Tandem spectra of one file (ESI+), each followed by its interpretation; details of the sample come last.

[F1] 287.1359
strong (>30%): 287.1355 [C14H20N2NaO3+ (precursor)]
medium (5-30%): 205.1313 [C10H18N2NaO+] 215.1053 [C14H15O2+]
weak (<5%): 109.0549 145.1003 [C11H13+] 147.0792 [C10H11O+] 149.0596 [C9H9O2+] 172.0626 185.1276 [C9H17N2O2+] 191.1026 [C10H16NaO2+] 206.1313 209.1112 229.1482 233.1131 [C12H18NaO3+] 271.1615 285.1089
-> Best ion formula, uncertain: C14H20N2NaO3+. RT 2.9 min.

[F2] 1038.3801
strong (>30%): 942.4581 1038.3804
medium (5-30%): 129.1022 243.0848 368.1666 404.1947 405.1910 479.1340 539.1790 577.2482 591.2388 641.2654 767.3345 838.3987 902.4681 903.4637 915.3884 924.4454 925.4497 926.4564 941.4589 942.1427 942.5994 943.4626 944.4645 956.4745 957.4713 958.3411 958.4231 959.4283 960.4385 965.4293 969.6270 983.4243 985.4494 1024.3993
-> Neutral losses: SO3 to 958.4231. Fragments with one fitting formula: 129.1022 C6H13N2O+. No confident formula. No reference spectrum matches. RT 3.1 min.

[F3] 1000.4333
strong (>30%): 134.0956 [C9H12N+] 243.1121 404.1968 902.4636 [C47H64N7O11+] 903.4693 [C47H65N7O11+•]
medium (5-30%): 120.0808 [C8H10N+] 158.0962 [C11H12N+] 174.1118 [C8H16NO3+] 187.1204 188.1279 [C9H18NO3+] 202.1064 [C9H16NO4+] 215.1172 [C13H15N2O+] 216.1205 244.1161 292.1338 298.1507 [C12H20N5O4+] 326.1501 327.1546 382.1986 405.2008 487.2314 661.3613 904.4733
weak (<5%): 135.0965 203.1068 279.1715 293.1410 293.1838 368.1833 383.1984 406.1963 488.2308 577.3284 610.2969 660.3698 905.4684
-> Ion C47H66N7O15S+, likely [M+H]+ of C47H65N7O15S; structure open. RT 3.1 min.

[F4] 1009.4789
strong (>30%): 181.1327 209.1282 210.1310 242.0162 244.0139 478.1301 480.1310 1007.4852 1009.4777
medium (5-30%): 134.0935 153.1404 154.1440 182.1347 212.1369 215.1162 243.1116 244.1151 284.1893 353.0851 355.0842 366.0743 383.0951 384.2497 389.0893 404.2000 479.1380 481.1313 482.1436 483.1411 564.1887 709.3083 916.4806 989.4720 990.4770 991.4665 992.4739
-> Neutral losses: H2O to 991.4665, HF to 989.4720. No confident formula. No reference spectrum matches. RT 3.2 min.

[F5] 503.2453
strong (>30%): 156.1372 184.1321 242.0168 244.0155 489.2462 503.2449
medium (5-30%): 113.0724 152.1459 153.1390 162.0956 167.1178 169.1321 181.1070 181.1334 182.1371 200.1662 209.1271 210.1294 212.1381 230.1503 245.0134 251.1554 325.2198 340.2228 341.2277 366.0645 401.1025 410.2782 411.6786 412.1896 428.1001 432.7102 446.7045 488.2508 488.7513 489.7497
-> Fragments with one fitting formula: 167.1178 C9H15N2O+. No confident formula. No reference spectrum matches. RT 3.3 min.

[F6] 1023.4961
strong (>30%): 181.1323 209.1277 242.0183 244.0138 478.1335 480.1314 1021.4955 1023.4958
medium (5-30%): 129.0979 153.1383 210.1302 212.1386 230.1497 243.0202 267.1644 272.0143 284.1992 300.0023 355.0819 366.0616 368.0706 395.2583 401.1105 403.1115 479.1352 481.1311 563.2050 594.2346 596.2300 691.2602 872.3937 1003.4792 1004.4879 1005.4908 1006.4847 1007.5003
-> Fragments with one fitting formula: 153.1383 C9H17N2+. No confident formula. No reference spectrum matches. RT 3.3 min.

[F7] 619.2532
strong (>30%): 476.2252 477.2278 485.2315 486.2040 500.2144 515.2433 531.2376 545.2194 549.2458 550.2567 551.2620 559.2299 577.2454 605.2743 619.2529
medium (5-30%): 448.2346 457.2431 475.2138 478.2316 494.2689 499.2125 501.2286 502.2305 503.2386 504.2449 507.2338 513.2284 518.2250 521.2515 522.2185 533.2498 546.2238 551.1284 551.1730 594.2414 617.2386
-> Neutral losses: C2H4O2 to 559.2299, C3H2O3 to 533.2498, C2H8NO4P to 478.2316. No confident formula. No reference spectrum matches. RT 8.2 min.

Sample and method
Sample origin: Alcyonacea (coral)
Acquired on: maXis 4G
Preparation in this study: Extracts analysed on a maXis 4G Q-TOF mass spectrometer.
Material: coral extract
Method: maXis 4G, LC-MS/MS
Dataset: SIO coral
MassIVE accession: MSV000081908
